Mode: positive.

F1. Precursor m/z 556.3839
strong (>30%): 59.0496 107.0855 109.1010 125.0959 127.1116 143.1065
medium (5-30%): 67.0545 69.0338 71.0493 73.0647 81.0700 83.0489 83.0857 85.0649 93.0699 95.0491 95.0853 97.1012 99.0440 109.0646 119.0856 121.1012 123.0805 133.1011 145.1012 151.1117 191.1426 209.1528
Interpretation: C30H54NO8+; most likely C30H50O8 as [M+NH4]+. No structure assigned. Another ion of the same compound would help confirm this. Retention time: 6.4 min.
Assigned peaks: m/z 209.1528 C13H21O2+; m/z 191.1426 C13H19O+; m/z 151.1117 C10H15O+; m/z 145.1012 C11H13+; m/z 143.1065 C8H15O2+; m/z 133.1011 C10H13+; m/z 127.1116 C8H15O+; m/z 125.0959 C8H13O+; m/z 123.0805 C8H11O+; m/z 121.1012 C9H13+; m/z 119.0856 C9H11+; m/z 109.1010 C8H13+; m/z 109.0646 C7H9O+; m/z 107.0855 C8H11+; m/z 99.0440 C5H7O2+; m/z 97.1012 C7H13+; m/z 95.0853 C7H11+; m/z 95.0491 C6H7O+; m/z 93.0699 C7H9+; m/z 85.0649 C5H9O+; m/z 83.0857 C6H11+; m/z 83.0489 C5H7O+; m/z 81.0700 C6H9+; m/z 73.0647 C4H9O+; m/z 71.0493 C4H7O+; m/z 69.0338 C4H5O+; m/z 67.0545 C5H7+; m/z 59.0496 C3H7O+

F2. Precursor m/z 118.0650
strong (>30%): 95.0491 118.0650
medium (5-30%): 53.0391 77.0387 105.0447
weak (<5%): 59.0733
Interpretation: Ion formula probably C8H8N+. Retention time: 6.4 min.

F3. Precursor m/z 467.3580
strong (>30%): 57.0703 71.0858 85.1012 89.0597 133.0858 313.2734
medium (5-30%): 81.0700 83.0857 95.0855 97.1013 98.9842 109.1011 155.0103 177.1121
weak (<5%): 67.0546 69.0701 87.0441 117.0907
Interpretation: [M+H]+ of C24H50O8; a weak lead is CCCCCCCCCCOCCOCCOCCOCCOCCOCCOCCO or something close to it. Class: Organooxygen compounds. Retention time: 6.3 min.
Ranked candidates for C24H50O8 [M+H]+: 0.52 CCCCCCCCCCOCCOCCOCCOCCOCCOCCOCCO; 0.48 not listed
Assigned peaks: m/z 177.1121 C8H17O4+; m/z 133.0858 C6H13O3+; m/z 117.0907 C6H13O2+; m/z 109.1011 C8H13+; m/z 97.1013 C7H13+; m/z 95.0855 C7H11+; m/z 89.0597 C4H9O2+; m/z 87.0441 C4H7O2+; m/z 85.1012 C6H13+; m/z 83.0857 C6H11+; m/z 81.0700 C6H9+; m/z 71.0858 C5H11+; m/z 69.0701 C5H9+; m/z 67.0546 C5H7+; m/z 57.0703 C4H9+

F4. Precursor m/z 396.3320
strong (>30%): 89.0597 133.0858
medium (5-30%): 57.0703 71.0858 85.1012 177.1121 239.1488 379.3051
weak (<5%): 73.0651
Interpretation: [M+NH4]+ of C20H42O6; a weak lead is 2-[2-[2-[2-(2-decoxyethoxy)ethoxy]ethoxy]ethoxy]ethanol, CCCCCCCCCCOCCOCCOCCOCCOCCO or something close to it. Class: Organooxygen compounds. Retention time: 6.3 min.
Ranked candidates for C20H42O6 [M+NH4]+: 0.53 2-[2-[2-[2-(2-decoxyethoxy)ethoxy]ethoxy]ethoxy]ethanol, CCCCCCCCCCOCCOCCOCCOCCOCCO; 0.06 CCCCC(C)CCCCOCCOCCOCCOCCOCCO; 0.05 CCCCCCC(C)CCOCCOCCOCCOCCOCCO; 0.04 CC(C)CCCCCCCOCCOCCOCCOCCOCCO; 0.04 CCCCCC(C)CCCOCCOCCOCCOCCOCCO; 0.28 not listed
Assigned peaks: m/z 379.3051 C20H43O6+ (loss of NH3); m/z 239.1488 C10H23O6+; m/z 177.1121 C8H17O4+; m/z 133.0858 C6H13O3+; m/z 89.0597 C4H9O2+; m/z 85.1012 C6H13+; m/z 73.0651 C4H9O+; m/z 71.0858 C5H11+; m/z 57.0703 C4H9+

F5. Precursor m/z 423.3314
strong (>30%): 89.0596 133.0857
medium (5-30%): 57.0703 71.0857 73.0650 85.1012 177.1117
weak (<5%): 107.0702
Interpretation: [M+H]+ of C22H46O7; a weak lead is CCCCCCCCCCOCCOCCOCCOCCOCCOCCO or something close to it. Class: Organooxygen compounds. Retention time: 6.3 min.
Ranked candidates for C22H46O7 [M+H]+: 0.60 CCCCCCCCCCOCCOCCOCCOCCOCCOCCO; 0.40 not listed
Assigned peaks: m/z 177.1117 C8H17O4+; m/z 133.0857 C6H13O3+; m/z 107.0702 C4H11O3+; m/z 89.0596 C4H9O2+; m/z 85.1012 C6H13+; m/z 73.0650 C4H9O+; m/z 71.0857 C5H11+; m/z 57.0703 C4H9+

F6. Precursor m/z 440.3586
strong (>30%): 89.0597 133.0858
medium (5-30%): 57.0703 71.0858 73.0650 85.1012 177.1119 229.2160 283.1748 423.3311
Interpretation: [M+NH4]+ of C22H46O7; a weak lead is CCCCCCCCCCOCCOCCOCCOCCOCCOCCO or something close to it. Class: Organooxygen compounds. Retention time: 6.3 min.
Ranked candidates for C22H46O7 [M+NH4]+: 0.64 CCCCCCCCCCOCCOCCOCCOCCOCCOCCO; 0.06 CC(C)CCCCCCCOCCOCCOCCOCCOCCOCCO; 0.30 not listed
Assigned peaks: m/z 423.3311 C22H47O7+ (loss of NH3); m/z 283.1748 C12H27O7+; m/z 229.2160 C14H29O2+; m/z 177.1119 C8H17O4+; m/z 133.0858 C6H13O3+; m/z 89.0597 C4H9O2+; m/z 85.1012 C6H13+; m/z 73.0650 C4H9O+; m/z 71.0858 C5H11+; m/z 57.0703 C4H9+

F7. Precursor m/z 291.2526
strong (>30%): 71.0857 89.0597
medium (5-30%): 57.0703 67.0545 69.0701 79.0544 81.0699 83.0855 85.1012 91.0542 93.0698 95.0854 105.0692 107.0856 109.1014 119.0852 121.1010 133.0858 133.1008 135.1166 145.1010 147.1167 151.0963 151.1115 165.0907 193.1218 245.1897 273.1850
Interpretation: [M+H]+ of C16H34O4; a weak lead is 2-[2-(2-decoxyethoxy)ethoxy]ethanol, CCCCCCCCCCOCCOCCOCCO or something close to it. Class: Organooxygen compounds. Retention time: 6.4 min.
Ranked candidates for C16H34O4 [M+H]+: 0.63 2-[2-(2-decoxyethoxy)ethoxy]ethanol, CCCCCCCCCCOCCOCCOCCO; 0.07 2-[2-(2-decan-2-yloxyethoxy)ethoxy]ethanol, CCCCCCCCC(C)OCCOCCOCCO; 0.30 not listed
Assigned peaks: m/z 151.1115 C10H15O+; m/z 151.0963 C6H15O4+; m/z 147.1167 C11H15+; m/z 135.1166 C10H15+; m/z 133.1008 C10H13+; m/z 121.1010 C9H13+; m/z 119.0852 C9H11+; m/z 109.1014 C8H13+; m/z 107.0856 C8H11+; m/z 105.0692 C8H9+; m/z 95.0854 C7H11+; m/z 93.0698 C7H9+; m/z 91.0542 C7H7+; m/z 85.1012 C6H13+; m/z 83.0855 C6H11+; m/z 81.0699 C6H9+; m/z 79.0544 C6H7+; m/z 71.0857 C5H11+; m/z 69.0701 C5H9+; m/z 67.0545 C5H7+; m/z 57.0703 C4H9+

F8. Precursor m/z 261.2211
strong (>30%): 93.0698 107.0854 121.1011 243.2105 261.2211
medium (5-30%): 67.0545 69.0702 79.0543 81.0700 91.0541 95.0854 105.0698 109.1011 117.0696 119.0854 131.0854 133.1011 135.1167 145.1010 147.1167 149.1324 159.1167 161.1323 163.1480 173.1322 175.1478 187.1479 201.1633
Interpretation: A weak lead: FA 18:3, C18H30O2, [M+H-H2O]+. Retention time: 6.3 min.
Assigned peaks: m/z 261.2211 C18H29O+ (precursor); m/z 243.2105 C18H27+ (loss of H2O); m/z 201.1633 C15H21+ (loss of C3H8O); m/z 187.1479 C14H19+ (loss of C4H10O); m/z 175.1478 C13H19+ (loss of C5H10O); m/z 173.1322 C13H17+ (loss of C5H12O); m/z 163.1480 C12H19+ (loss of C6H10O); m/z 161.1323 C12H17+; m/z 159.1167 C12H15+; m/z 149.1324 C11H17+; m/z 147.1167 C11H15+; m/z 145.1010 C11H13+; m/z 135.1167 C10H15+; m/z 133.1011 C10H13+; m/z 131.0854 C10H11+; m/z 121.1011 C9H13+; m/z 119.0854 C9H11+; m/z 117.0696 C9H9+; m/z 109.1011 C8H13+; m/z 107.0854 C8H11+; m/z 105.0698 C8H9+; m/z 95.0854 C7H11+; m/z 93.0698 C7H9+; m/z 91.0541 C7H7+; m/z 81.0700 C6H9+; m/z 79.0543 C6H7+; m/z 69.0702 C5H9+; m/z 67.0545 C5H7+

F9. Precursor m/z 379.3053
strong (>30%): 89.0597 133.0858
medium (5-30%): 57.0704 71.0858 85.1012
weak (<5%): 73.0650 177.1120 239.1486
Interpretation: [M+H]+ of C20H42O6; a weak lead is 2-[2-[2-[2-(2-decoxyethoxy)ethoxy]ethoxy]ethoxy]ethanol, CCCCCCCCCCOCCOCCOCCOCCOCCO or something close to it. Class: Organooxygen compounds. Retention time: 6.3 min.
Ranked candidates for C20H42O6 [M+H]+: 0.63 2-[2-[2-[2-(2-decoxyethoxy)ethoxy]ethoxy]ethoxy]ethanol, CCCCCCCCCCOCCOCCOCCOCCOCCO; 0.03 CCCCCCC(C)CCOCCOCCOCCOCCOCCO; 0.34 not listed
Assigned peaks: m/z 239.1486 C10H23O6+; m/z 177.1120 C8H17O4+; m/z 133.0858 C6H13O3+; m/z 89.0597 C4H9O2+; m/z 85.1012 C6H13+; m/z 73.0650 C4H9O+; m/z 71.0858 C5H11+; m/z 57.0704 C4H9+

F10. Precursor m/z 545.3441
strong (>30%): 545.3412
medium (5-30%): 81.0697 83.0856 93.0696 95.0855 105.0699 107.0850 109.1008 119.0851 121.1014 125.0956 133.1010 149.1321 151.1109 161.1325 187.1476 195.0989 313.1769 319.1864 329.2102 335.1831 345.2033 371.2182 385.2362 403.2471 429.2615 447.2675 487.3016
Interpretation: Ion formula probably C30H50NaO7+. Retention time: 6.4 min.
Assigned peaks: m/z 545.3412 C30H50NaO7+ (precursor); m/z 487.3016 C27H44NaO6+ (loss of C3H6O); m/z 429.2615 C24H38NaO5+; m/z 403.2471 C24H35O5+; m/z 371.2182 C21H32NaO4+; m/z 345.2033 C19H30NaO4+; m/z 335.1831 C17H28NaO5+; m/z 329.2102 C21H29O3+; m/z 313.1769 C18H26NaO3+; m/z 195.0989 C9H16NaO3+; m/z 187.1476 C14H19+; m/z 161.1325 C12H17+; m/z 151.1109 C10H15O+; m/z 149.1321 C11H17+; m/z 133.1010 C10H13+; m/z 125.0956 C8H13O+; m/z 121.1014 C9H13+; m/z 119.0851 C9H11+; m/z 109.1008 C8H13+; m/z 107.0850 C8H11+; m/z 105.0699 C8H9+; m/z 95.0855 C7H11+; m/z 93.0696 C7H9+; m/z 83.0856 C6H11+; m/z 81.0697 C6H9+

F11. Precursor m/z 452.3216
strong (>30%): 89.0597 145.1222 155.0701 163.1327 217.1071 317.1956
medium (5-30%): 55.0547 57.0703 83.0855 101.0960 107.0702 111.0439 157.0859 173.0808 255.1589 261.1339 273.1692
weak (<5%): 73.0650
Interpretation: [M+NH4]+ of C22H42O8, probably Bis[2-(2-butoxyethoxy)ethyl] hexandioate, CCCCOCCOCCOC(=O)CCCCC(=O)OCCOCCOCCCC. Retention time: 6.4 min.
Ranked candidates for C22H42O8 [M+NH4]+: 0.71 Bis[2-(2-butoxyethoxy)ethyl] hexandioate, CCCCOCCOCCOC(=O)CCCCC(=O)OCCOCCOCCCC; 0.03 bis[2-(2-butoxyethoxy)ethyl] 2-propylpropanedioate, CCCCOCCOCCOC(=O)C(CCC)C(=O)OCCOCCOCCCC; 0.26 not listed
Assigned peaks: m/z 217.1071 C10H17O5+; m/z 173.0808 C8H13O4+; m/z 163.1327 C8H19O3+ (*OCCOCCOCCCC); m/z 157.0859 C8H13O3+; m/z 155.0701 C8H11O3+; m/z 145.1222 C8H17O2+ (*CCOCCOCCCC); m/z 111.0439 C6H7O2+; m/z 107.0702 C4H11O3+; m/z 101.0960 C6H13O+ (*CCOCCCC); m/z 89.0597 C4H9O2+; m/z 83.0855 C6H11+; m/z 73.0650 C4H9O+ (*OCCCC); m/z 57.0703 C4H9+ (*CCCC); m/z 55.0547 C4H7+

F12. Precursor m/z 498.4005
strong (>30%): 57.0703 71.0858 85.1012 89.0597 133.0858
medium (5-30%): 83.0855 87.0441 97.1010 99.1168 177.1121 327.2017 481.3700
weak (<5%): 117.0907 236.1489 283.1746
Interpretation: [M+NH4]+ of C25H52O8; a weak lead is CCCCCCCCCCCOCCOCCOCCOCCOCCOCCOCCO or something close to it. Class: Organooxygen compounds. Retention time: 6.4 min.
Ranked candidates for C25H52O8 [M+NH4]+: 0.30 CCCCCCCCCCOCC(C)OCCOCCOCCOCCOCCOCCO; 0.12 CCCCCCCCCCCOCCOCCOCCOCCOCCOCCOCCO; 0.58 not listed
Assigned peaks: m/z 327.2017 C14H31O8+; m/z 283.1746 C12H27O7+; m/z 236.1489 C10H22NO5+; m/z 177.1121 C8H17O4+; m/z 133.0858 C6H13O3+; m/z 117.0907 C6H13O2+; m/z 99.1168 C7H15+; m/z 97.1010 C7H13+; m/z 89.0597 C4H9O2+; m/z 87.0441 C4H7O2+; m/z 85.1012 C6H13+; m/z 83.0855 C6H11+; m/z 71.0858 C5H11+; m/z 57.0703 C4H9+

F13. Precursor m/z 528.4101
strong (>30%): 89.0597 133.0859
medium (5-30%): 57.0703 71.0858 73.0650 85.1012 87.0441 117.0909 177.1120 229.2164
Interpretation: Likely CCCCCCCCCCOCCOCCOCCOCCOCCOCCOCCOCCO or a close isomer (C26H54O9, [M+NH4]+). Class: Organooxygen compounds. Retention time: 6.3 min.
Ranked candidates for C26H54O9 [M+NH4]+: 0.71 CCCCCCCCCCOCCOCCOCCOCCOCCOCCOCCOCCO; 0.29 not listed
Assigned peaks: m/z 229.2164 C14H29O2+; m/z 177.1120 C8H17O4+; m/z 133.0859 C6H13O3+; m/z 117.0909 C6H13O2+; m/z 89.0597 C4H9O2+; m/z 87.0441 C4H7O2+; m/z 85.1012 C6H13+; m/z 73.0650 C4H9O+; m/z 71.0858 C5H11+; m/z 57.0703 C4H9+

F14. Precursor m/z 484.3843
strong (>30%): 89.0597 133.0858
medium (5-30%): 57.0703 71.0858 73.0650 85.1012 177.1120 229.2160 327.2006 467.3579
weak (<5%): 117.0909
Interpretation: [M+NH4]+ of C24H50O8; a weak lead is CCCCCCCCCCOCCOCCOCCOCCOCCOCCOCCO or something close to it. Class: Organooxygen compounds. Retention time: 6.3 min.
Ranked candidates for C24H50O8 [M+NH4]+: 0.68 CCCCCCCCCCOCCOCCOCCOCCOCCOCCOCCO; 0.32 not listed
Assigned peaks: m/z 467.3579 C24H51O8+ (loss of NH3); m/z 327.2006 C14H31O8+; m/z 229.2160 C14H29O2+; m/z 177.1120 C8H17O4+; m/z 133.0858 C6H13O3+; m/z 117.0909 C6H13O2+; m/z 89.0597 C4H9O2+; m/z 85.1012 C6H13+; m/z 73.0650 C4H9O+; m/z 71.0858 C5H11+; m/z 57.0703 C4H9+

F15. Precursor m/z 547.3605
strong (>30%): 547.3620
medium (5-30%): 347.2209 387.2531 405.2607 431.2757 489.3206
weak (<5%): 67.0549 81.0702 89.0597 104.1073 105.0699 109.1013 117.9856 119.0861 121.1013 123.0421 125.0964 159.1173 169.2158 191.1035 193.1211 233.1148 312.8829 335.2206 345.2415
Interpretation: Ion formula probably C30H52NaO7+. Retention time: 6.3 min.
Assigned peaks: m/z 547.3620 C30H52NaO7+ (precursor); m/z 431.2757 C24H40NaO5+; m/z 405.2607 C22H38NaO5+; m/z 347.2209 C21H31O4+; m/z 345.2415 C22H33O3+; m/z 335.2206 C20H31O4+; m/z 233.1148 C12H18NaO3+; m/z 191.1035 C10H16NaO2+; m/z 159.1173 C12H15+; m/z 125.0964 C8H13O+; m/z 123.0421 C5H8NaO2+; m/z 121.1013 C9H13+; m/z 119.0861 C9H11+; m/z 109.1013 C8H13+; m/z 105.0699 C8H9+; m/z 81.0702 C6H9+; m/z 67.0549 C5H7+

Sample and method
Source given for the study: environmental samples
Acquired on: Q Exactive
Method: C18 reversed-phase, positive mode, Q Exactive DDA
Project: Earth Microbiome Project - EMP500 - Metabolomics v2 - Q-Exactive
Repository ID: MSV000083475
